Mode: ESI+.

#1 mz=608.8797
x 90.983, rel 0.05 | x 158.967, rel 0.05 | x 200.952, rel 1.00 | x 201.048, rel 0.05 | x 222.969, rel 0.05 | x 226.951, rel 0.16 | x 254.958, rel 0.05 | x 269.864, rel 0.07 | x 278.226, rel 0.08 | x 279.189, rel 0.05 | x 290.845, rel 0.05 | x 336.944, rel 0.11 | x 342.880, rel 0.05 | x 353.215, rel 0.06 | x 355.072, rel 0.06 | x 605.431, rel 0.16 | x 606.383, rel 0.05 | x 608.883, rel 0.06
Reads as inorganic or metal-containing ion. This scan alone may not settle the call. Elutes at 6.8 min.

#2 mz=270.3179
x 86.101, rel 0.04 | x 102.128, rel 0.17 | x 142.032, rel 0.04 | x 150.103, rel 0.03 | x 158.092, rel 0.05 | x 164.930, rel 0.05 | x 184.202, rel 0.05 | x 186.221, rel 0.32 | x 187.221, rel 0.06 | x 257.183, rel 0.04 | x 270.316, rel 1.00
The ion is C18H40N+. This scan alone may not settle the call. Elutes at 6.8 min.

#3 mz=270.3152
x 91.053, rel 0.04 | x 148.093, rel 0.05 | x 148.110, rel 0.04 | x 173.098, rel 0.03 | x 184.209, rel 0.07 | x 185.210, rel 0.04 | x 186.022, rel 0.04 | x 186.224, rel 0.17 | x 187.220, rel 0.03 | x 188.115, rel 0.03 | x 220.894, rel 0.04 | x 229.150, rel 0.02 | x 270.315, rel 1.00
Best ion formula, uncertain: C18H40N+. Elutes at 6.8 min.

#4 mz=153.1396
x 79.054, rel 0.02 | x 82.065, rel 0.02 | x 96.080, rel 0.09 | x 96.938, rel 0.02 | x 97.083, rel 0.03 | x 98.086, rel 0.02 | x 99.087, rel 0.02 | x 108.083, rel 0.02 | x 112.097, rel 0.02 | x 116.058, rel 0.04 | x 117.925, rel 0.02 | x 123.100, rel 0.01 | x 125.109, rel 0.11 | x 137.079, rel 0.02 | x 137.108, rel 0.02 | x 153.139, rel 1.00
Mass differences fit C2H4 to 125.109, C2H7N to 108.083. The ion is C9H17N2+. Elutes at 6.7 min.

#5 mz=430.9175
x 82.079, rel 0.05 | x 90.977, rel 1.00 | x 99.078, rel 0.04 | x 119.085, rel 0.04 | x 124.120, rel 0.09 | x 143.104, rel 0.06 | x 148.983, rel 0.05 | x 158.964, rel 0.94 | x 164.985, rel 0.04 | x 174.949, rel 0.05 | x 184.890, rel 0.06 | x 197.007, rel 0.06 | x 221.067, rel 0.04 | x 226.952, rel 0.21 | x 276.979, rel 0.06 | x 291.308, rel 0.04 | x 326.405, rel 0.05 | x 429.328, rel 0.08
Reads as inorganic or metal-containing ion. Elutes at 6.8 min.

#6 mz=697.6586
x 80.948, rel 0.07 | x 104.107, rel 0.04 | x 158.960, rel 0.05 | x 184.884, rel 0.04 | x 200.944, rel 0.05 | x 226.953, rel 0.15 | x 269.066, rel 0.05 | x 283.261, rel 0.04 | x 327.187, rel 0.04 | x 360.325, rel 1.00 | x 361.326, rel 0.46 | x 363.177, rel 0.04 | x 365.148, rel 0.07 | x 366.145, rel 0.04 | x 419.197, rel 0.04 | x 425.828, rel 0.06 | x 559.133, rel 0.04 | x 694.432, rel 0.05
The ion is C44H86N2NaO2+. This scan alone may not settle the call. Elutes at 6.4 min.

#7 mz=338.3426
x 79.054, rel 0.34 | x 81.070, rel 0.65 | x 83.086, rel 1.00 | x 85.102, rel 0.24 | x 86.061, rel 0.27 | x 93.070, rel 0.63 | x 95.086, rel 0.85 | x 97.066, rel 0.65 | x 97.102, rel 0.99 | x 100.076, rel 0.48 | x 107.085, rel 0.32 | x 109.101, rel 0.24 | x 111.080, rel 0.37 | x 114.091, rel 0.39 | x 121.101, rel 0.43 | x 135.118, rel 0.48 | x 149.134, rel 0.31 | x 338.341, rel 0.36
C22H44NO+; most likely C22H43NO as [M+H]+. No structure assigned. Class: Fatty Acyls. Elutes at 6.4 min.

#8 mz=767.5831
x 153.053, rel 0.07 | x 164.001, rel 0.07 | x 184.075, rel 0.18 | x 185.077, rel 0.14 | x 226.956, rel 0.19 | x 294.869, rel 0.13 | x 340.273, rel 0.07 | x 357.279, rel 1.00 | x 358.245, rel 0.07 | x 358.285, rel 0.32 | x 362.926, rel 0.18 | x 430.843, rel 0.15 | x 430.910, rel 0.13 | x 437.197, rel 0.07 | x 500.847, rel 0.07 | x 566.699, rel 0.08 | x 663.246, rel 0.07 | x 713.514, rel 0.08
Best ion formula, uncertain: C48H79O7+. Elutes at 6.6 min.

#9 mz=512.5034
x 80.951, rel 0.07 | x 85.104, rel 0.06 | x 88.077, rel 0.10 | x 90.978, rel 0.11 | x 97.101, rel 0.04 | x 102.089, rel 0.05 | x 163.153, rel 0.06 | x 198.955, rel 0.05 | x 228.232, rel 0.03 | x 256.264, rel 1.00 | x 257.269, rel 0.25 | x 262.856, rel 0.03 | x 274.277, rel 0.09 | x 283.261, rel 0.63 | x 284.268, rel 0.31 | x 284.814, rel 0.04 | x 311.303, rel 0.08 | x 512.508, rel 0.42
The ion is C32H66NO3+. This scan alone may not settle the call. Elutes at 6.7 min.

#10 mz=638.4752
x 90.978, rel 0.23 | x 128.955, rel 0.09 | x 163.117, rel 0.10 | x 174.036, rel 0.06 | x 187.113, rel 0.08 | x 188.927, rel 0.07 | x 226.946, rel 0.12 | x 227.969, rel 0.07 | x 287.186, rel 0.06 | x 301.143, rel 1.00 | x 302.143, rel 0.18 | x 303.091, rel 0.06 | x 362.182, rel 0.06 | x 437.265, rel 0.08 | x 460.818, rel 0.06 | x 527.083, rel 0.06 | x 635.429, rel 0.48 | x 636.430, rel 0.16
Best ion formula, uncertain: C33H69NO8P+. This scan alone may not settle the call. Elutes at 6.5 min.

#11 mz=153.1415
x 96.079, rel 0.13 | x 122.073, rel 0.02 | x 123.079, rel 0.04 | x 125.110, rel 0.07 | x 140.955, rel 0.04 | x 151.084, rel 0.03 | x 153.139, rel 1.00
Mass differences fit C2H4 to 125.110. Best ion formula, uncertain: C9H17N2+. Elutes at 6.6 min.

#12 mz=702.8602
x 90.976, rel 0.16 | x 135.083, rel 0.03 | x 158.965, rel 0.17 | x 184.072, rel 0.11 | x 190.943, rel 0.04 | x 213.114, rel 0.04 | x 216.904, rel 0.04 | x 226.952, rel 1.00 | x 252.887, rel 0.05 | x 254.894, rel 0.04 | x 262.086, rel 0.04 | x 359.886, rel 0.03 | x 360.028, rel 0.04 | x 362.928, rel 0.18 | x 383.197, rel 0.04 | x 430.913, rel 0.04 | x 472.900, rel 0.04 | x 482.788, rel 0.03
Likely salt cluster ion: C7H14O21P2Na9+. Elutes at 6.8 min.

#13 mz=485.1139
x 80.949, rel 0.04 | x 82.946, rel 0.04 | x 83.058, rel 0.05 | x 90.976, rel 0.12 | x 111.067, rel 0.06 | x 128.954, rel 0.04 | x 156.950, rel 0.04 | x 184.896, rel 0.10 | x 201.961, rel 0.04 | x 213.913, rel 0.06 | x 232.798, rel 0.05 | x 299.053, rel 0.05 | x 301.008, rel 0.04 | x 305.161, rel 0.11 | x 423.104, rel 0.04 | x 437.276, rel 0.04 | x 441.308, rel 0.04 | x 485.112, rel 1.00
The ion is C23H21F3N2NaO3S+. This ion alone may not settle the call. Elutes at 6.8 min.

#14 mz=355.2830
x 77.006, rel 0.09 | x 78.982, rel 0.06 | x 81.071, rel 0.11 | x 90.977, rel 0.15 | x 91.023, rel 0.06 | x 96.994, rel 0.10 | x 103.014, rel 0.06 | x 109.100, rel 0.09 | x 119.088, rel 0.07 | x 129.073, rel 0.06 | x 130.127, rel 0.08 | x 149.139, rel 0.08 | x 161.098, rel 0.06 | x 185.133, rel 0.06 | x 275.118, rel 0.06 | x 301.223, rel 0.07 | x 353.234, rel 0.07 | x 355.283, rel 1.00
Best ion formula, uncertain: C21H39O4+. This scan alone may not settle the call. Elutes at 6.7 min.

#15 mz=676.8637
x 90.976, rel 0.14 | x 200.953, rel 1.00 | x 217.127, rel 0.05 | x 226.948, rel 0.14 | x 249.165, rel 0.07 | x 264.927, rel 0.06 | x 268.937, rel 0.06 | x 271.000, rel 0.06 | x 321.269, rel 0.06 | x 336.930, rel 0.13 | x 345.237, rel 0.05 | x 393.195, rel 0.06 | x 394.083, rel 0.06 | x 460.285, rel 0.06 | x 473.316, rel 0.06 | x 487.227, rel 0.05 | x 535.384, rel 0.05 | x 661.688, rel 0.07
Reads as inorganic or metal-containing ion. This scan alone may not settle the call. Elutes at 6.7 min.

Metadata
Source: Gardnerella vaginalis
Mass spectrometer: maXis
Strain: Gardnerella vaginalis JCP8108
Time: 72 h anaerobic incubation
Extract: methanol
Material: bacterial culture
Method: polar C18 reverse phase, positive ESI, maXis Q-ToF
Medium: fecal culture medium with bile salts
Project: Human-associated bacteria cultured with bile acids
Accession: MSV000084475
